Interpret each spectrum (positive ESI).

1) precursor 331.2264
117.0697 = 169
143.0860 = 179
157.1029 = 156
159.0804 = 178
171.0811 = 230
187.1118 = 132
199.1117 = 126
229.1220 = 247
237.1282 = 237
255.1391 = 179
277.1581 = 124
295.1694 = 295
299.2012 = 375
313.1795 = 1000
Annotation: Ion formula C21H31O3+; adduct and structure open. This scan alone may not settle the call. The spectrum may be mixed. RT 662 s. CE 32.

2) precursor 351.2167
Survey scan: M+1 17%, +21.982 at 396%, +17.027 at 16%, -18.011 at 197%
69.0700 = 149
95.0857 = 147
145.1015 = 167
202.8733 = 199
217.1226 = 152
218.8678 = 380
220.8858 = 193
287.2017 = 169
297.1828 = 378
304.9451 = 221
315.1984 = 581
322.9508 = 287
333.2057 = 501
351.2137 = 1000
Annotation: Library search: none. No confident formula. Neutral losses: H2O to 333.2057, CH2O2 + H2O to 287.2017. Small ions: 145.1015 C11H13+, 95.0857 C7H11+, 69.0700 C5H9+. RT 665 s. CE 32.

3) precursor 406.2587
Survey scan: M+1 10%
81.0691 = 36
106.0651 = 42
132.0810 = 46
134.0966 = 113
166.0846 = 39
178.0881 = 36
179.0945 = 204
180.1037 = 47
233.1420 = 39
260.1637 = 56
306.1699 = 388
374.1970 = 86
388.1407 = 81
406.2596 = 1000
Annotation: Tentative composition C23H36NO5+. This scan alone may not settle the call. RT 661 s. CE 32.

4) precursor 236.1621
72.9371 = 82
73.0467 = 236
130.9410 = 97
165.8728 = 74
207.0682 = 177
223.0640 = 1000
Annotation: Reads as siloxane background ion. The spectrum may be mixed. RT 664 s. CE 32.

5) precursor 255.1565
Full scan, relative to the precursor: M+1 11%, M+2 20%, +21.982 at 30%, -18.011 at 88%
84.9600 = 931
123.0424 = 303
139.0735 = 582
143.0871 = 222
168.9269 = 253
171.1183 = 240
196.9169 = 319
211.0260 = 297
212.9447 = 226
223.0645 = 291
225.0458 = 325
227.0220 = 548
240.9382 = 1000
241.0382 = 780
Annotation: Tentative composition C18H21O+. What was isolated is the M+2 isotope of that ion. RT 661 s. CE 32.

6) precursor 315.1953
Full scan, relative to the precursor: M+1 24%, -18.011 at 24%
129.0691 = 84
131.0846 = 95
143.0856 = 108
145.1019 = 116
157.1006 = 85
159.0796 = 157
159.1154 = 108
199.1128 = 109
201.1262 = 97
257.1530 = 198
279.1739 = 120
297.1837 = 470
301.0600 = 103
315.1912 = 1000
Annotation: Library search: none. No confident formula. Neutral losses: 2 H2O to 279.1739. Small ions: 145.1019 C11H13+, 143.0856 C11H11+. RT 661 s. CE 32.

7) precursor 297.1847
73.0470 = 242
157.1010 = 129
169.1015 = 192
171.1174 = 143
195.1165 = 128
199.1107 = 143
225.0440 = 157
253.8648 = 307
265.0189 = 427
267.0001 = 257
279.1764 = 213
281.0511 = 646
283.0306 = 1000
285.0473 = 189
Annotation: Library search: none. No confident formula. Small ions: 171.1174 C13H15+, 169.1015 C13H13+, 157.1010 C12H13+. The spectrum may be mixed. RT 662 s. CE 32.

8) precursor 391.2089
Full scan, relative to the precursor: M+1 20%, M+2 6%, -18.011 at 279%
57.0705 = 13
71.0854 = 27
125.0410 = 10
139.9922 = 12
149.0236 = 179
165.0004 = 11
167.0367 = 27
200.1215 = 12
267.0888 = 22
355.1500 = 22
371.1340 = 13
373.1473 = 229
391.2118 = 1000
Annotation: Peaks explained: 149.0236 C8H5O3+, 71.0854 C5H11+. Tentative composition C20H32NaO6+. RT 664 s. CE 32.

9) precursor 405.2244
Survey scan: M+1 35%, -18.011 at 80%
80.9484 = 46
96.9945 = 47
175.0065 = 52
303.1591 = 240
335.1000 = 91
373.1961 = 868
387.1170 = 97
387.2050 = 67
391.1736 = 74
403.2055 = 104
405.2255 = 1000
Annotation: Tentative composition C21H34NaO6+. This scan alone may not settle the call. RT 662 s. CE 32.

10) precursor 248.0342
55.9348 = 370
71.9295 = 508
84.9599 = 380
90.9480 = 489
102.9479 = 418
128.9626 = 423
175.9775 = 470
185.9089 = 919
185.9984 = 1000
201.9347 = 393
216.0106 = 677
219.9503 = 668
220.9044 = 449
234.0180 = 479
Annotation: Reads as inorganic or metal-containing ion. RT 662 s. CE 32.

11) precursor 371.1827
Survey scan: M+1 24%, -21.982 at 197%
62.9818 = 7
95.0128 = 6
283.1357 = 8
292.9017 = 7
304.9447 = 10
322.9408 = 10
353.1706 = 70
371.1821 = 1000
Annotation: Tentative composition C20H28NaO5+. This scan alone may not settle the call. RT 664 s. CE 32.

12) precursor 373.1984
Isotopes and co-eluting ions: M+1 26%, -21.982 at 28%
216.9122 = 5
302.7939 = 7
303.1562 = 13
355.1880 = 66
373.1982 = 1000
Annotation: Likely formula C20H30O5 ([M+Na]+, ion C20H30NaO5+). This scan alone may not settle the call. RT 661 s. CE 32.
Structure candidates for C20H30O5 [M+Na]+, most likely first: 15% C=CC1(C)CC(=O)C2(O)C(C)(O1)C(O)C=C1C(C)(C)CCC(O)C12C; 10% CC(C)=CCC1C(=O)C(C(=O)C(C)C)C(=O)C1(O)C(=O)CCC(C)C; 75% not listed

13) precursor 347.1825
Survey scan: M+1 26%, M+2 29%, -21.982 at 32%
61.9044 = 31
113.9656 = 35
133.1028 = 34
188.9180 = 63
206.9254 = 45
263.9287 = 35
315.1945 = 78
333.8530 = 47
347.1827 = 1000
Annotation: Tentative composition C18H28NaO5+. This scan alone may not settle the call. RT 662 s. CE 32.

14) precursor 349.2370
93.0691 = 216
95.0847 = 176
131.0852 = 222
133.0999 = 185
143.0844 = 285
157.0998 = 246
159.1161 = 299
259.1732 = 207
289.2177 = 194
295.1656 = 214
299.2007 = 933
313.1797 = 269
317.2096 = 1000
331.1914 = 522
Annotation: Ion formula C21H33O4+; adduct and structure open. This scan alone may not settle the call. The spectrum may be mixed. RT 660 s. CE 32.

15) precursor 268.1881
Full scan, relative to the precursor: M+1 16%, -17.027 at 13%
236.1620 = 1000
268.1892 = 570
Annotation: Tentative composition C13H27NNaO3+. This scan alone may not settle the call. RT 662 s. CE 32.

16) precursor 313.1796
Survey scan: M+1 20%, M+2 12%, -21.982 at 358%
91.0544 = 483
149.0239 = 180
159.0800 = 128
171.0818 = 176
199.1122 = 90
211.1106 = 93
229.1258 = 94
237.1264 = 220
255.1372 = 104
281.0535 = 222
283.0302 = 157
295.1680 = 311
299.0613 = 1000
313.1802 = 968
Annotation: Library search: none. No confident formula. Small ions: 91.0544 C7H7+. Often a marker: 91.0544 (benzyl or tropylium); isomers are possible. RT 660 s. CE 32.

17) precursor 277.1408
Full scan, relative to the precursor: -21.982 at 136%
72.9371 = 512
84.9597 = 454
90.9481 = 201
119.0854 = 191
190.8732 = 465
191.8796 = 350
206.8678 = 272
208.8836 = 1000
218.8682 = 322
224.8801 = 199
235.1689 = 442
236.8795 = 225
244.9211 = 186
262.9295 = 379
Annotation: Reads as inorganic or metal-containing ion. RT 663 s. CE 32.

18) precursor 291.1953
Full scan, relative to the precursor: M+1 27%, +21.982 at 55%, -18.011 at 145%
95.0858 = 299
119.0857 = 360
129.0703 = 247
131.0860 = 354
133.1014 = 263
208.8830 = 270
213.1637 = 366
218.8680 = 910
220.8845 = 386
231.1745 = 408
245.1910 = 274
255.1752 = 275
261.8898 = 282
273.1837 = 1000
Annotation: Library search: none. No confident formula. Neutral losses: 2 H2O to 255.1752, CH2O2 to 245.1910, C2H4O2 to 231.1745. Small ions: 133.1014 C10H13+, 131.0860 C10H11+, 129.0703 C10H9+, 119.0857 C9H11+, 95.0858 C7H11+. RT 664 s. CE 32.

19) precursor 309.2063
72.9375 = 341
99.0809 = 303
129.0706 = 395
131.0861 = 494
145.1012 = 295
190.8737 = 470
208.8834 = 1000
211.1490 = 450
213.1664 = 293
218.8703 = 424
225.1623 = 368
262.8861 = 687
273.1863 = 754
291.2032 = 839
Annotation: Tentative composition C18H29O4+. The spectrum may be mixed. RT 665 s. CE 32.

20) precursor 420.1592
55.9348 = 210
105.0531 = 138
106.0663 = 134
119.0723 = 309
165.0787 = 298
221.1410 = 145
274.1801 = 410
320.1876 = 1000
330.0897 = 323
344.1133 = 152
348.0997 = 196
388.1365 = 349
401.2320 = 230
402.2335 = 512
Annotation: Reads as iron adduct ion (FeC18H35NO4Cl+). This scan alone may not settle the call. The spectrum may be mixed. RT 660 s. CE 32.

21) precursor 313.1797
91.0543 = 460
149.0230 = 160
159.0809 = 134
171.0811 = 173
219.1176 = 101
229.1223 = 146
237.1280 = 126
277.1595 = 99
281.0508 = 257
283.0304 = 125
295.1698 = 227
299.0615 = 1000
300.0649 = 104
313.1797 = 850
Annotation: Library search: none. No confident formula. Small ions: 91.0543 C7H7+. Often a marker: 91.0543 (benzyl or tropylium); isomers are possible. The spectrum may be mixed. RT 665 s. CE 32.

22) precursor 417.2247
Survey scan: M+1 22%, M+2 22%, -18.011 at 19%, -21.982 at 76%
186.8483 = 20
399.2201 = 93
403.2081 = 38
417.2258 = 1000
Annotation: Tentative composition C22H34NaO6+. RT 663 s. CE 32.

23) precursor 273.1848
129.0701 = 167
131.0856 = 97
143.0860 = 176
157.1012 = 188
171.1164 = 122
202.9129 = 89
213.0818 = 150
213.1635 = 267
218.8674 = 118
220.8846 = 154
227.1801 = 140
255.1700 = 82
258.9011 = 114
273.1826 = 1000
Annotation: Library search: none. Tentative formulas, best first: C18H25O2+ (score 0.80, explains 54%). Under C18H25O2+: main product ions: 213.1635 C16H21+, 157.1012 C12H13+, 143.0860 C11H11+. Neutral losses: CH2O2 to 227.1801, C2H4O2 to 213.1635. The spectrum may be mixed. RT 663 s. CE 32.

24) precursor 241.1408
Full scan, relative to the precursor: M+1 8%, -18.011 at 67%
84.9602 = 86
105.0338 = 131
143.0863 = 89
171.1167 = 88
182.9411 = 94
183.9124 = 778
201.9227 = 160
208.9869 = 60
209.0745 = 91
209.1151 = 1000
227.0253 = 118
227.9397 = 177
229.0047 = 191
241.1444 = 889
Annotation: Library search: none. No confident formula. Neutral losses: CH4O to 209.1151. RT 661 s. CE 32.

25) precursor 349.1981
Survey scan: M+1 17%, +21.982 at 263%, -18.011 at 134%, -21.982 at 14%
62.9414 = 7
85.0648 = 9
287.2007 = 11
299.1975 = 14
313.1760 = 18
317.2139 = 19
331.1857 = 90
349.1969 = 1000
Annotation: Tentative composition C18H30NaO5+. This scan alone may not settle the call. RT 663 s. CE 32.

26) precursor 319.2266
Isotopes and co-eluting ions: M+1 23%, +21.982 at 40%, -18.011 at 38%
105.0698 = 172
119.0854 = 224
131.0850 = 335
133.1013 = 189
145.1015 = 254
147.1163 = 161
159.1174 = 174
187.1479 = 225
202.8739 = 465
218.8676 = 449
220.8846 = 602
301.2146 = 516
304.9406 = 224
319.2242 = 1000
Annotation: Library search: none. No confident formula. Small ions: 159.1174 C12H15+, 145.1015 C11H13+, 133.1013 C10H13+, 119.0854 C9H11+, 105.0698 C8H9+. RT 661 s. CE 32.

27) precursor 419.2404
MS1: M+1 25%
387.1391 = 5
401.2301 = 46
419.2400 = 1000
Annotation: Tentative composition C22H36NaO6+. RT 662 s. CE 32.

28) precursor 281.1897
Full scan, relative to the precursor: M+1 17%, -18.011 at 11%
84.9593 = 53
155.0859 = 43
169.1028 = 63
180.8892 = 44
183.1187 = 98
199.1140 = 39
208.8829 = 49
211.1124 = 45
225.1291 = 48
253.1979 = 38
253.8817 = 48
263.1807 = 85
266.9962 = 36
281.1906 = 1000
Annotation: Ion formula C20H25O+; adduct and structure open. This scan alone may not settle the call. RT 660 s. CE 32.

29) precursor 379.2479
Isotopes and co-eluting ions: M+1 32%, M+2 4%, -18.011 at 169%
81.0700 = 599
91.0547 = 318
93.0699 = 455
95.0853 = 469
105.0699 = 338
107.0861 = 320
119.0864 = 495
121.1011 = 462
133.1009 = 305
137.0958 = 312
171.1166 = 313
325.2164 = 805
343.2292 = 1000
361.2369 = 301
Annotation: Fragments: 325.2164 C22H29O2+, 121.1011 C9H13+, 119.0864 C9H11+, 95.0853 C7H11+, 93.0699 C7H9+, 81.0700 C6H9+. Ion formula C22H35O5+; adduct and structure open. RT 663 s. CE 32.

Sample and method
Acquired on: Thermo Q Exactive HF-X Orbitrap
Run type: pooled QC
Sample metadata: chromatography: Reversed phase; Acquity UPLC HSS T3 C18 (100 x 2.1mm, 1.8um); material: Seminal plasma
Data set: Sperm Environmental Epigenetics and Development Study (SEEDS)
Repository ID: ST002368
